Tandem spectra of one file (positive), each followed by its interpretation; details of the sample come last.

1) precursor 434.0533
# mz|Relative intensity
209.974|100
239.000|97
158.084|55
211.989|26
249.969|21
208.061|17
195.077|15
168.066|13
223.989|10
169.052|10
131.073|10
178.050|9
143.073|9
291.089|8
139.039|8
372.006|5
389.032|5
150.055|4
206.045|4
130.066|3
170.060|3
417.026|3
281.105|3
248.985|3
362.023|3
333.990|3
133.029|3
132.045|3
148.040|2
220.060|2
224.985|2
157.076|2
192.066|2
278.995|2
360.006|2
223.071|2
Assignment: Likely metal adduct ion.

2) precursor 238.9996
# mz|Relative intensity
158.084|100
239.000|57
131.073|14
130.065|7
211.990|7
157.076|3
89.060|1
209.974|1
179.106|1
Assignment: Best ion formula, uncertain: C10H10BrN2+. What was isolated is the M+2 isotope of that ion.

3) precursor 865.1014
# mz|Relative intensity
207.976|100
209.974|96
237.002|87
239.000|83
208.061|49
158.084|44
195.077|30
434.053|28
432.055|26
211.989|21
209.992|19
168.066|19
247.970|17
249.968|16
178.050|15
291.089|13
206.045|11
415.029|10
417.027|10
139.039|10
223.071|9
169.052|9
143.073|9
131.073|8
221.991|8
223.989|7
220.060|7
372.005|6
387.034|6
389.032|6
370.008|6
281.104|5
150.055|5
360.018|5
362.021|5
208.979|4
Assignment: Best ion formula, uncertain: C38H37Br2N6O8+. What was isolated is the M+2 isotope of that ion.

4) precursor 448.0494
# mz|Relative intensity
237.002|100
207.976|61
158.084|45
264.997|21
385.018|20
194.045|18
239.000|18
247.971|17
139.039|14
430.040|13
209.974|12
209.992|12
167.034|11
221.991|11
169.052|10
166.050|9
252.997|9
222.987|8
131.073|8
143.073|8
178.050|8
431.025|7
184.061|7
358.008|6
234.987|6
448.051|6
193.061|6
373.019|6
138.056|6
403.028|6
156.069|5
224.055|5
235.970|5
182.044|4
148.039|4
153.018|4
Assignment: Best ion formula, uncertain: C19H19BrN3O5+.

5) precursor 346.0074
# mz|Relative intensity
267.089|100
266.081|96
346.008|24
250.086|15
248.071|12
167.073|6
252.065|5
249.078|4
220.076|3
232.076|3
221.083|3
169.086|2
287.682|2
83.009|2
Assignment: Ion C16H13BrNO3+, likely [M+H]+ of C16H12BrNO3; structure open.

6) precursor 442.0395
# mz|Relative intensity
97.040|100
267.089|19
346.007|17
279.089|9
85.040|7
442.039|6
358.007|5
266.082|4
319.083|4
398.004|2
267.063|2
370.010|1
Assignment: Ranked ion formulas (unconfirmed): C20H17BrN3O4+ (score 0.18, explains 87%). Low-mass fragments fit 97.040 C4H5N2O+, 85.040 C3H5N2O+.

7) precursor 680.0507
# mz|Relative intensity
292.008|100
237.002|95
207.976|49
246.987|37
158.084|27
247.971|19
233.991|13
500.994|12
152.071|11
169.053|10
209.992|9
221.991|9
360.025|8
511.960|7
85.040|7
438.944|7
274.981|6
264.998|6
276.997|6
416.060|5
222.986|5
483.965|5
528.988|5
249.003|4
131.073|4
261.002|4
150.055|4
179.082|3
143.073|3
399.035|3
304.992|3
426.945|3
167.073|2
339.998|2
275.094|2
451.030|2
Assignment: Low-mass fragments fit 152.071 C8H10NO2+, 85.040 C3H5N2O+.

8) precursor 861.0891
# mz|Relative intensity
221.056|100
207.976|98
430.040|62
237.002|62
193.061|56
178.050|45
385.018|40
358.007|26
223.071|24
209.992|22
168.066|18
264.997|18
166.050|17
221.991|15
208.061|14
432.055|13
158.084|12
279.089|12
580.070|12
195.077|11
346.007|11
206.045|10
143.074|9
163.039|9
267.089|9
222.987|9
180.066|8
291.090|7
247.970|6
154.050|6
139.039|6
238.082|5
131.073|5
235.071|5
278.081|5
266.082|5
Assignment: Low-mass fragments fit 168.066 C8H10NO3+, 154.050 C7H8NO3+, 139.039 C7H7O3+.

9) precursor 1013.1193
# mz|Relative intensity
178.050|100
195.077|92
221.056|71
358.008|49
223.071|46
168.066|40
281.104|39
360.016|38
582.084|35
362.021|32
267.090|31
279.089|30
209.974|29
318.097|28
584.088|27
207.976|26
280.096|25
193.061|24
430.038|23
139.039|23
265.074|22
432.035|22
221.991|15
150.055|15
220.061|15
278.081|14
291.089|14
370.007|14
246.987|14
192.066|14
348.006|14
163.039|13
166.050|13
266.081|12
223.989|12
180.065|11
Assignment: Low-mass fragments fit 168.066 C8H10NO3+, 139.039 C7H7O3+.

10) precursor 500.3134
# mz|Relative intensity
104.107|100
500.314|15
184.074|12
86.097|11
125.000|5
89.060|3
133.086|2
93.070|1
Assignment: The ion is C26H47NO6P+. Class: Glycerophospholipids.

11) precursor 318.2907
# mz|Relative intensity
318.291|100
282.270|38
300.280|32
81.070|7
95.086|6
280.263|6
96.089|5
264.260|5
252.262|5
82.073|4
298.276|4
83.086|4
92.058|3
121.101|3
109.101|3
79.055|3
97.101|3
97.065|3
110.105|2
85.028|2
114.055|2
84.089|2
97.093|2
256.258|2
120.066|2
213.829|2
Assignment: Mass differences fit H2O to 300.280, 2 H2O to 282.270, 3 H2O to 264.260. Low-mass fragments fit 121.101 C9H13+, 95.086 C7H11+, 83.086 C6H11+, 81.070 C6H9+, 79.055 C6H7+.

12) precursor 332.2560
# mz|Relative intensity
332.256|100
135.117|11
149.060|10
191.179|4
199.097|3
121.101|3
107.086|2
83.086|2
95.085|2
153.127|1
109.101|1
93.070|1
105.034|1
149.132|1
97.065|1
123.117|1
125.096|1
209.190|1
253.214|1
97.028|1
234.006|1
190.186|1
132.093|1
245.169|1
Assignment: A weak lead: SPB 19:3;O2, C19H35NO2, [M+Na]+. Another ion of the same compound would help confirm this.

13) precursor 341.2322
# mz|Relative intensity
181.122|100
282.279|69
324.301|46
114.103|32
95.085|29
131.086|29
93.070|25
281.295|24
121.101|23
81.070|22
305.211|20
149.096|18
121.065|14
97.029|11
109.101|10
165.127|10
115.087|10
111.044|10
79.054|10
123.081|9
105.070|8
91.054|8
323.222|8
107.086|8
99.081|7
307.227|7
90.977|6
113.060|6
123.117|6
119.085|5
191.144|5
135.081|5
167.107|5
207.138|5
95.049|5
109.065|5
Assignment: Ion C19H33O5+, likely [M+H]+ of C19H32O5; structure open.

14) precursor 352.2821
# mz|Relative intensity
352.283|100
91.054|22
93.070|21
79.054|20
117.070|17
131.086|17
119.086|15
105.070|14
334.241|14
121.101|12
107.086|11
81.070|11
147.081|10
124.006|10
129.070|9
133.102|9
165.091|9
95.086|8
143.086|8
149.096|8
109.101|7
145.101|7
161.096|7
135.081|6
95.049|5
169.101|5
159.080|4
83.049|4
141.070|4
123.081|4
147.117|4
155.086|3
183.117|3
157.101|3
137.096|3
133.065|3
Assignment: Ion C19H39NNaO3+, likely [M+Na]+ of C19H39NO3; structure open. Another ion of the same compound would help confirm this.

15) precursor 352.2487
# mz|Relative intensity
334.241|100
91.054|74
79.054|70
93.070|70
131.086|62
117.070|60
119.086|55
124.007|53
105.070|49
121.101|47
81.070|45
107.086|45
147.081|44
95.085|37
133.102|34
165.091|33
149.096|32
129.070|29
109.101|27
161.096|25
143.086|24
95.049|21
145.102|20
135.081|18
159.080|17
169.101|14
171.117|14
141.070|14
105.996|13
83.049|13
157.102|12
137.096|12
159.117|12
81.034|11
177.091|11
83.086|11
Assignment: Ion C20H34NO4+, likely [M+NH4]+ of C20H30O4; structure open.

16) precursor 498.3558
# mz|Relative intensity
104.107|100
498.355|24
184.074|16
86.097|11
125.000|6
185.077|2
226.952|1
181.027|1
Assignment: Ion C24H53NO7P+, likely [M+H]+ of C24H52NO7P; structure open. Class: Glycerophospholipids.
Chance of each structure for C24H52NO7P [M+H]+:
1-O-(1-hydroxyhexadecyl)-glycero-3-phosphocholine, CCCCCCCCCCCCCCCC(O)OCC(O)COP(=O)([O-])OCC[N+](C)(C)C: 0.30
CCCCCCCCCCCCCCC(O)COCC(O)COP(=O)([O-])OCC[N+](C)(C)C (in silico): 0.03
other: 0.67

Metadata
MS platform: Q Exactive
Study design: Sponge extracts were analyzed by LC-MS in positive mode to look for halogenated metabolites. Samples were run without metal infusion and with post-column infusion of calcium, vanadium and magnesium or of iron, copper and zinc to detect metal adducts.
Preparation in this study: Sponge extracts analyzed on a Q Exactive in positive ESI mode, with or without post-column metal infusion.
Material: sponge extract
Method: positive mode, V/Ca/Mg infusion
Study: 06102022 QE pos-mode
